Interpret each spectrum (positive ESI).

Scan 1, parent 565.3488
strong (>30%): 182.0812 [C9H12NO3+] 250.1797 [C15H24NO2+] 252.1593 [C14H22NO3+] 270.1695 [C14H24NO4+] 529.3266 [C30H45N2O6+]
medium (5-30%): 84.0810 [C5H10N+] 86.0967 [C5H12N+] 89.0598 95.0856 [C7H11+] 124.0866 170.0932 184.0734 184.0973 [C9H14NO3+] 282.1699 [C15H24NO4+] 296.1846 [C16H26NO4+] 530.3312 547.3379 [C30H47N2O7+] 565.3458 [C30H49N2O8+ precursor]
Call: C30H49N2O8+; most likely C30H48N2O8 as [M+H]+. No structure assigned. Eluted at 185 s.

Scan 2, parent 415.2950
strong (>30%): 89.0597 133.0859 397.2848 [C25H37N2O2+] 415.2965 [C25H39N2O3+ precursor]
medium (5-30%): 73.0288 [C3H5O2+] 87.0440 [C4H7O2+] 135.0805 [C9H11O+] 149.0962 [C10H13O+] 150.0917 [C9H12NO+] 161.0964 [C11H13O+] 177.1123 178.1227 [C11H16NO+] 220.1694 [C14H22NO+] 250.1805 [C15H24NO2+] 369.2909 [C24H37N2O+] 371.2285 379.2730 [C25H35N2O+] 398.2872
Call: Tentative composition C25H39N2O3+. Eluted at 184 s.

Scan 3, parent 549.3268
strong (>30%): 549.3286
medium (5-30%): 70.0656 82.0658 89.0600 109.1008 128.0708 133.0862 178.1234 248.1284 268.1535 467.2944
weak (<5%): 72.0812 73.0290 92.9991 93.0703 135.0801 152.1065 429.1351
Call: By mass alone: 133.0862 C6H13O3+, 128.0708 C6H10NO2+, 109.1008 C8H13+, 93.0703 C7H9+, 89.0600 C4H9O2+, 82.0658 C5H8N+, 73.0290 C3H5O2+, 72.0812 C4H10N+, 70.0656 C4H8N+. Often a marker: 133.0862 (polyethylene glycol unit), 89.0600 (polyethylene glycol unit), 70.0656 (proline immonium); isomers are possible. Eluted at 173 s.

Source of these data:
Source given for the study: environmental samples
Instrument: Q Exactive
Preparation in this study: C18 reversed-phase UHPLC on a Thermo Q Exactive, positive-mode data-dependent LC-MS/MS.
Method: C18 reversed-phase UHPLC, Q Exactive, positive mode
Data set: EMP 500 Metabolomics
MassIVE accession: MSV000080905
